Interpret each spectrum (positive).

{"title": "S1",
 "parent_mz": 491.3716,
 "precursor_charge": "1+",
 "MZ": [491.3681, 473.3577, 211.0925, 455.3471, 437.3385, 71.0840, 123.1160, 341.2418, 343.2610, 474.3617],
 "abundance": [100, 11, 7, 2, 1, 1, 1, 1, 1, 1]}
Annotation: Mass differences fit 3 H2O to 437.3385. Fragments with one fitting formula: 123.1160 C9H15+.

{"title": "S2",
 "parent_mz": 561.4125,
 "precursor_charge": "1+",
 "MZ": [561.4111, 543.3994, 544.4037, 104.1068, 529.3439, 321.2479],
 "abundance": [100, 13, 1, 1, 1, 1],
 "annotation": ["precursor", "C32H56NaO5+", "", "", "", ""]}
Annotation: Tentative composition C32H58NaO6+.

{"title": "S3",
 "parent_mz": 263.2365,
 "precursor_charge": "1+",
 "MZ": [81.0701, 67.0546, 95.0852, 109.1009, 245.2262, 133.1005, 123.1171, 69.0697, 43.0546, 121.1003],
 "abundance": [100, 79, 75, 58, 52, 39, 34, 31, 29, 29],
 "annotation": ["C6H9+", "C5H7+", "C7H11+", "C8H13+", "C18H29+", "C10H13+", "C9H15+", "C5H9+", "C3H7+", "C9H13+"]}
Annotation: The ion is C18H31O+. Likely class: Fatty Acyls.

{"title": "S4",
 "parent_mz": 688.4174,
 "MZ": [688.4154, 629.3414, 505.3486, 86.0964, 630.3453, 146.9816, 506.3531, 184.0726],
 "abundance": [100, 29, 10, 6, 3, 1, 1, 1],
 "annotation": ["precursor", "C30H55NaO10P+", "C28H50NaO6+", "C5H12N+", "", "", "", ""]}
Annotation: A weak lead: PC 25:1;O2, C33H64NO10P, [M+Na]+.

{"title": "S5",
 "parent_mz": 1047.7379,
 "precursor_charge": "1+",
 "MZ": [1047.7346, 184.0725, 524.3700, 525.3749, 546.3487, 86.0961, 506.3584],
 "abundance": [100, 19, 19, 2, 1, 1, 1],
 "annotation": ["precursor", "C5H15NO4P+", "", "", "", "", ""]}
Annotation: Tentative composition C52H109N2O14P2+. Likely class: Glycerophospholipids.

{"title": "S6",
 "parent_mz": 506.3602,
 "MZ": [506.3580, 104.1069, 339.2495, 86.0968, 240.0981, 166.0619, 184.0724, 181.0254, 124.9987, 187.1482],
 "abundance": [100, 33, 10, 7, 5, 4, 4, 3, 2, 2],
 "annotation": ["precursor", "C5H14NO+", "", "C5H12N+", "C8H19NO5P+", "C5H13NO3P+", "C5H15NO4P+", "C5H10O5P+", "C2H6O4P+", "C14H19+"]}
Annotation: Probably LPC O-18:2, C26H52NO6P, as [M+H]+.

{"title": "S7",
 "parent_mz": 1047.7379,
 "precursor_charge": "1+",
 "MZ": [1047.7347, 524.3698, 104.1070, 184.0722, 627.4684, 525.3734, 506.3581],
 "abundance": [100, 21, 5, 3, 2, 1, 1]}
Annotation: The ion is C52H109N2O14P2+.

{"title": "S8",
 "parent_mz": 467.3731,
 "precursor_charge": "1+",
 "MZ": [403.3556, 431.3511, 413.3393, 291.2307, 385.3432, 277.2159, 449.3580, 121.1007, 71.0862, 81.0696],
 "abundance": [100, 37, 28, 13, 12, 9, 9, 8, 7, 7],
 "annotation": ["C27H47O2+", "C28H47O3+", "C28H45O2+", "C19H31O2+", "", "C18H29O2+", "", "C9H13+", "C5H11+", "C6H9+"]}
Annotation: C28H51O5+; most likely C28H50O5 as [M+H]+. No structure assigned.

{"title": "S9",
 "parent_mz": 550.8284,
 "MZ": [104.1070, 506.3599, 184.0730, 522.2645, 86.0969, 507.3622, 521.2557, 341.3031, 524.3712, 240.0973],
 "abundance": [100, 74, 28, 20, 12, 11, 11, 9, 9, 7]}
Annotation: Fragments with one fitting formula: 104.1070 C5H14NO+, 86.0969 C5H12N+. Often a marker: 104.1070 (choline); isomers are possible.

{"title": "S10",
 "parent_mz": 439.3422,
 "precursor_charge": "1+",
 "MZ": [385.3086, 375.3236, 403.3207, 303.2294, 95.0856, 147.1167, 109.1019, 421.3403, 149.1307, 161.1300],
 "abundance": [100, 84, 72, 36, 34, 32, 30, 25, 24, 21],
 "annotation": ["C26H41O2+", "C25H43O2+", "C26H43O3+", "", "C7H11+", "C11H15+", "C8H13+", "", "", ""]}
Annotation: Tentative composition C26H47O5+.

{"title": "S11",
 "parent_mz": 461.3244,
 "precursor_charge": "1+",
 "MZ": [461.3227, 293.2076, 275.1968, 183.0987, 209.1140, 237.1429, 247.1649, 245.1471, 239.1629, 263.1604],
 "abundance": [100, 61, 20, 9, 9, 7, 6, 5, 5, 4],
 "annotation": ["precursor", "C16H30NaO3+", "C16H28NaO2+", "C8H16NaO3+", "C10H18NaO3+", "", "", "", "C14H23O3+", "C14H24NaO3+"]}
Annotation: C26H46NaO5+; most likely C26H46O5 as [M+Na]+. No structure assigned.

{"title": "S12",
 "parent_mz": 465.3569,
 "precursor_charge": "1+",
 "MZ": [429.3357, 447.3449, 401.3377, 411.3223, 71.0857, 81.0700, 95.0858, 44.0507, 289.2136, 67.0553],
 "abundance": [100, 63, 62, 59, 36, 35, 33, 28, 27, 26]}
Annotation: Tentative composition C28H49O5+.

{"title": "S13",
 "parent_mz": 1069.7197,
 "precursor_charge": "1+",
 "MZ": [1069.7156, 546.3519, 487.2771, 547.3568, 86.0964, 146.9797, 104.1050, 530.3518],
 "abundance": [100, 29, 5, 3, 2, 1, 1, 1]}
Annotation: The ion is C52H108N2NaO14P2+.

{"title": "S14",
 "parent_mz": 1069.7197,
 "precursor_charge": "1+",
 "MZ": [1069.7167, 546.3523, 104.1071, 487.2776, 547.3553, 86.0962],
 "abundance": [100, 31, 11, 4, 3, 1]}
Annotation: The ion is C52H108N2NaO14P2+.

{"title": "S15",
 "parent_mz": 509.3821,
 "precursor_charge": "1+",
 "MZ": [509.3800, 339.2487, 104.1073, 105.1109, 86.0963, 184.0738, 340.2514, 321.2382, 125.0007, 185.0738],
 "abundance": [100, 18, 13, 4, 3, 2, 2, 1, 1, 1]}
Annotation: Fragments with one fitting formula: 104.1073 C5H14NO+, 86.0963 C5H12N+. Often a marker: 104.1073 (choline); isomers are possible.

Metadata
Species: Homo sapiens
Instrument: 6545 Q-TOF LC/MS
Project: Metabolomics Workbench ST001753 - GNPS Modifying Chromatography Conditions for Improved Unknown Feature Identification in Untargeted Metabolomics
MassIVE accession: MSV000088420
